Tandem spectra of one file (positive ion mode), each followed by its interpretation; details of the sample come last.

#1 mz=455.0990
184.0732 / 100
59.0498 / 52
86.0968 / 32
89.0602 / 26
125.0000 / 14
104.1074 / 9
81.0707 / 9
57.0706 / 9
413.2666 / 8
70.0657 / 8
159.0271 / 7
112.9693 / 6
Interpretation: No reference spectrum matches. No formula scored well. Fragments with one fitting formula: 104.1074 C5H14NO+, 89.0602 C4H9O2+, 86.0968 C5H12N+, 81.0707 C6H9+, 70.0657 C4H8N+, 59.0498 C3H7O+, 57.0706 C4H9+. Commonly read as 89.0602 (polyethylene glycol unit), though other structures fit. RT 348 s.

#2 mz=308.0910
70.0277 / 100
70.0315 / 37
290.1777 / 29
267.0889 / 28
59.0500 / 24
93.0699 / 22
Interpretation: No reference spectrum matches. No formula scored well. Fragments with one fitting formula: 70.0277 C3H4NO+, 59.0500 C3H7O+. RT 348 s.

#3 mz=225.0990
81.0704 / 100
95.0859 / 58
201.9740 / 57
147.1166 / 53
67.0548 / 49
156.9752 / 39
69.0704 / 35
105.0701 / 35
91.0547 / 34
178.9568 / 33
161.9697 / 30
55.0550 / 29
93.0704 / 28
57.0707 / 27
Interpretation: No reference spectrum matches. No formula scored well. Fragments with one fitting formula: 105.0701 C8H9+, 95.0859 C7H11+, 93.0704 C7H9+, 91.0547 C7H7+, 81.0704 C6H9+, 69.0704 C5H9+, 67.0548 C5H7+, 57.0707 C4H9+, 55.0550 C4H7+. Commonly read as 91.0547 (benzyl or tropylium), though other structures fit. RT 348 s.

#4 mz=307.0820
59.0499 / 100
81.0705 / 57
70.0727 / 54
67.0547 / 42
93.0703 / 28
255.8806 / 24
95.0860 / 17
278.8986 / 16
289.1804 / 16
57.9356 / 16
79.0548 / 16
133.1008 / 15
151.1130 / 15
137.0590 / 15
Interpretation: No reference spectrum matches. No formula scored well. Fragments with one fitting formula: 151.1130 C10H15O+, 95.0860 C7H11+, 93.0703 C7H9+, 81.0705 C6H9+, 79.0548 C6H7+, 67.0547 C5H7+, 59.0499 C3H7O+. RT 347 s.

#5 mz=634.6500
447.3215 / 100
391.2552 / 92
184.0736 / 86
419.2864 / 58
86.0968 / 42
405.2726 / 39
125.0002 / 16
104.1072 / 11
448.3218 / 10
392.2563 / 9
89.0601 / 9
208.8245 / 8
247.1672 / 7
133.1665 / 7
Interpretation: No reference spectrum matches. No formula scored well. Fragments with one fitting formula: 104.1072 C5H14NO+, 89.0601 C4H9O2+, 86.0968 C5H12N+. RT 348 s.

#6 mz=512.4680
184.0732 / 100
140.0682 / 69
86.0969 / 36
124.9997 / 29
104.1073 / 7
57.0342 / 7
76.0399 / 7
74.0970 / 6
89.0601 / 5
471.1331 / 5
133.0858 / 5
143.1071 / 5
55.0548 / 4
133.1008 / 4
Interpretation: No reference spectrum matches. No formula scored well. Fragments with one fitting formula: 104.1073 C5H14NO+, 89.0601 C4H9O2+, 86.0969 C5H12N+, 76.0399 C2H6NO2+, 74.0970 C4H12N+, 57.0342 C3H5O+. RT 348 s.

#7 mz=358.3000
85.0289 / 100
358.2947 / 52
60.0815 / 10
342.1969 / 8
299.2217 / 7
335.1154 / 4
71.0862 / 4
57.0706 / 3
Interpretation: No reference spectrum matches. No formula scored well. Fragments with one fitting formula: 85.0289 C4H5O2+, 60.0815 C3H10N+. Commonly read as 85.0289 (the acylcarnitine marker), though other structures fit. RT 347 s.

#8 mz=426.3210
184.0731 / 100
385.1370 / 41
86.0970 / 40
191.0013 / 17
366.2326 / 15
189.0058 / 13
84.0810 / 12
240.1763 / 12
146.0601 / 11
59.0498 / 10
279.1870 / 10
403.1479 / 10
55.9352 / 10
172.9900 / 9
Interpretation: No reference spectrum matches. No formula scored well. Fragments with one fitting formula: 86.0970 C5H12N+, 84.0810 C5H10N+, 59.0498 C3H7O+. RT 347 s.

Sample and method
Organism: Papio
Mass spectrometer: Q Exactive
Preparation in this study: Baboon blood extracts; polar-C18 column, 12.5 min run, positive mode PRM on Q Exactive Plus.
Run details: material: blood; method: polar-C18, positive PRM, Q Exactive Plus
Study: Massive UTEP BB Pos PRM 04192019
